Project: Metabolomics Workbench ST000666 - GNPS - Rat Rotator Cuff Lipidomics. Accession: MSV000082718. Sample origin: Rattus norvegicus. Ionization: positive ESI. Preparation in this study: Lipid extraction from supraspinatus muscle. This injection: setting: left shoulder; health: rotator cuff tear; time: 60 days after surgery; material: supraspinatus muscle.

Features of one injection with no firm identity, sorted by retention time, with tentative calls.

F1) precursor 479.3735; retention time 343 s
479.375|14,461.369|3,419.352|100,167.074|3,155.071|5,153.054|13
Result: Ion C29H51O5+, likely [M+H]+ of C29H50O5; structure open. This scan alone may not settle the call.
Peaks:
  153.054: C8H9O3+
  155.071: C8H11O3+
  419.352: C27H47O3+ loss of C2H4O2
  479.375: C29H51O5+ (precursor)

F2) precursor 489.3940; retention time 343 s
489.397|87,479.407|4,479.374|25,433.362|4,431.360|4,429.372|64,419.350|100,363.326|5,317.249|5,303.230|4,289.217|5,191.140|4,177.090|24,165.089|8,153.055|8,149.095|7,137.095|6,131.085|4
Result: Tentative composition C31H53O4+. This scan alone may not settle the call.
Peaks:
  137.095: C9H13O+
  149.095: C10H13O+
  153.055: C8H9O3+
  289.217: C19H29O2+
  317.249: C21H33O2+
  363.326: C24H43O2+
  419.350: C27H47O3+ loss of C4H6O
  429.372: C29H49O2+ loss of C2H4O2
  489.397: C31H53O4+ (precursor)

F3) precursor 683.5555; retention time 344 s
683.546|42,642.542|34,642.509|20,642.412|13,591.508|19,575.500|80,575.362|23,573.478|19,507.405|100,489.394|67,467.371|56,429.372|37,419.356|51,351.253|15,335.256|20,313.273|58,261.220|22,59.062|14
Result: Candidate ion formulas, none certain: C39H75N2O7+ (score 0.18, explains 75%). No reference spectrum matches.

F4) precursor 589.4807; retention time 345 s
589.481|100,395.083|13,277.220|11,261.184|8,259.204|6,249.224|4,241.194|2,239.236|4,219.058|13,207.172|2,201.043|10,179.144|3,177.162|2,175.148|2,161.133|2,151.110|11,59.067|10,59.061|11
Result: Fragments with one fitting formula: 161.133 C12H17+, 59.061 C2H7N2+. Formula: undetermined. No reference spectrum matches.

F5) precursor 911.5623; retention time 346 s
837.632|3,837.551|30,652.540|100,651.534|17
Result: Likely the lipid PI 40:6 (C49H83O13P, [M+H]+).

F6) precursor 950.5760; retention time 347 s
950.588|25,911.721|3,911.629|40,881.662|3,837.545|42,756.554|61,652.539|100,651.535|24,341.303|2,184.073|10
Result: Tentative composition C49H86NNaO13P+. Another ion of the same compound would help confirm this.

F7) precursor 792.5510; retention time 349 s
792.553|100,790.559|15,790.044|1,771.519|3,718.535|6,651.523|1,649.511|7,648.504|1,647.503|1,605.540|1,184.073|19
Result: Tentative composition C45H79NO8P+. Class: Glycerophospholipids.
Peaks:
  184.073: C5H15NO4P+
  792.553: C45H79NO8P+ (precursor)

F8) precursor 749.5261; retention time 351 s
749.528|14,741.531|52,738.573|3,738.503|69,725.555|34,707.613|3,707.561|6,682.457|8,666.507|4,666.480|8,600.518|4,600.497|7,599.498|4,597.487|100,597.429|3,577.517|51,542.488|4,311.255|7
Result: Tentative composition C40H78O10P+.

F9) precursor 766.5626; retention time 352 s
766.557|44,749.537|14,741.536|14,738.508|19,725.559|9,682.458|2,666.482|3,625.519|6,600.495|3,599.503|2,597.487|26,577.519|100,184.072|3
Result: Ion C40H81NO10P+, likely [M+NH4]+ of C40H77O10P; structure open.
Peaks:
  577.519: C37H69O4+
  625.519: C34H74O7P+
  749.537: C40H78O10P+ loss of NH3
  766.557: C40H81NO10P+ (precursor)

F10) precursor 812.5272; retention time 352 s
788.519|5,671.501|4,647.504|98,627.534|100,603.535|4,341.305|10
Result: Tentative composition C47H75NO8P+.
Peaks:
  341.305: C21H41O3+
  627.534: C41H71O4+

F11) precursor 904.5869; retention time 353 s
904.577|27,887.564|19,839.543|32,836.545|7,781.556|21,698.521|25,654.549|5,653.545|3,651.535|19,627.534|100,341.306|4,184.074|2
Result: Tentative composition C47H87NO13P+.
Peaks:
  341.306: C21H41O3+
  627.534: C41H71O4+
  651.535: C36H76O7P+
  654.549: C42H72NO4+
  698.521: C39H72NO9+
  781.556: C41H82O11P+
  836.545: C46H79NO10P+ loss of CH8O3
  839.543: C46H80O11P+ loss of CH7NO2
  887.564: C47H84O13P+ loss of NH3

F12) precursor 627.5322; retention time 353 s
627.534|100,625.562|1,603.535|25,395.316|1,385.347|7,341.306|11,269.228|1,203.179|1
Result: Tentative composition C41H71O4+.

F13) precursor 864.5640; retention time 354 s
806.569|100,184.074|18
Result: A weak lead: PI 36:2, C45H83O13P, [M+H]+. What was isolated is the M+1 isotope of that ion.

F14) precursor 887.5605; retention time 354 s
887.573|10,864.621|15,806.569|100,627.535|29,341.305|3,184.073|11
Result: The ion is C47H84O13P+. This scan alone may not settle the call.

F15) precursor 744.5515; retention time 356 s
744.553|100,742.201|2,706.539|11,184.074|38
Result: Ion C41H79NO8P+, likely [M+H]+ of C41H78NO8P; structure open. Class: Glycerophospholipids.
Peaks:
  184.074: C5H15NO4P+
  706.539: C38H77NO8P+ loss of C3H2
  744.553: C41H79NO8P+ (precursor)

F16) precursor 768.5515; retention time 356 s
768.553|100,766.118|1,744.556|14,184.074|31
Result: Tentative composition C43H79NO8P+.
Peaks:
  184.074: C5H15NO4P+
  768.553: C43H79NO8P+ (precursor)

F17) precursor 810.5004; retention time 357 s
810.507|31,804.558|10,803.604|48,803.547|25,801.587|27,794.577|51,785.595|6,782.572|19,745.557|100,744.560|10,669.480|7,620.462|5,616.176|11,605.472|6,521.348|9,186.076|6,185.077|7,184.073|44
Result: Tentative composition C45H74NNaO8P+. Another ion of the same compound would help confirm this.

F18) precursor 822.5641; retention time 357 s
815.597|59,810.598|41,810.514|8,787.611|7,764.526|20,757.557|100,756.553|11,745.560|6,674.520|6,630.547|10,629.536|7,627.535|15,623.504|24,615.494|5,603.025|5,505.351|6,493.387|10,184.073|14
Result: Tentative composition C46H81NO9P+.

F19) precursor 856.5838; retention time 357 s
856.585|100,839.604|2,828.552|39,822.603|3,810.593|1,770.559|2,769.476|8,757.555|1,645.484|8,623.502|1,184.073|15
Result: Ion C50H83NO8P+, likely [M+H]+ of C50H82NO8P; structure open. This scan alone may not settle the call.
Peaks:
  184.073: C5H15NO4P+
  769.476: C45H70O8P+ loss of C5H13N
  828.552: C48H79NO8P+ loss of C2H4
  856.585: C50H83NO8P+ (precursor)

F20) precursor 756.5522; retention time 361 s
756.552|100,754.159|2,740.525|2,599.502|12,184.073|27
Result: Ion C42H79NO8P+, likely [M+H]+ of C42H78NO8P; structure open.
Peaks:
  184.073: C5H15NO4P+
  599.502: C39H67O4+
  740.525: C41H75NO8P+ loss of CH4
  756.552: C42H79NO8P+ (precursor)

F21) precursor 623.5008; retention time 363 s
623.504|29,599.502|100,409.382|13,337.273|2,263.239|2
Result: Likely inorganic or metal-containing ion.

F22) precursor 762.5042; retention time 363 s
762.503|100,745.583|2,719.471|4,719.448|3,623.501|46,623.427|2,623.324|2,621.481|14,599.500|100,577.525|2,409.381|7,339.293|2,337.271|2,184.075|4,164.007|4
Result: Tentative composition C43H73NO8P+.
Peaks:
  409.381: C30H49+
  623.501: C41H67O4+
  719.471: C41H68O8P+ loss of C2H5N
  762.503: C43H73NO8P+ (precursor)

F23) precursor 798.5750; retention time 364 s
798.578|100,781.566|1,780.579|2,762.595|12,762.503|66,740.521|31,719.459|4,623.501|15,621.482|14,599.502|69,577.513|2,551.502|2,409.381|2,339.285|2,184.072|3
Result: Tentative composition C44H82N2O8P+. What was isolated is the M+1 isotope of that ion.

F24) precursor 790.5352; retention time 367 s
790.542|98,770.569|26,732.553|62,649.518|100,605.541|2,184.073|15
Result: The ion is C45H77NO8P+.

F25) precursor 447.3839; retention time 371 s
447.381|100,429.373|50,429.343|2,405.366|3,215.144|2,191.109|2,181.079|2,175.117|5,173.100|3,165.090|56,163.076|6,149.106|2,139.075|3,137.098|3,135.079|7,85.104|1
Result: Ion C29H51O3+, likely [M+H]+ of C29H50O3; structure open.
Peaks:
  139.075: C8H11O2+
  163.076: C10H11O2+
  165.090: C10H13O2+
  429.373: C29H49O2+ loss of H2O
  447.381: C29H51O3+ (precursor)
Possible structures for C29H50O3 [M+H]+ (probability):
  Tocopherylquinone, CC1=C(C)C(=O)C(CCC(C)(O)CCCC(C)CCCC(C)CCCC(C)C)=C(C)C1=O 0.50
  CC1=C(C)C(=O)C2(CCC(C)CCCC(C)CCCC(C)CCCC(C)C)OC2(C)C1=O 0.06
  CC1=C(C)C2=C(CCC(C)(CCCC(C)CCCC(C)CCCC(C)C)O2)C(C)(O)C1=O 0.06
  Cc1c(O)c(C)c2c(c1CO)OC(C)(CCCC(C)CCCC(C)CCCC(C)C)CC2 0.05
  CC1=C(C)C(C)(O)C(=O)C2=C1OC(C)(CCCC(C)CCCC(C)CCCC(C)C)CC2 0.04
  none of these 0.29
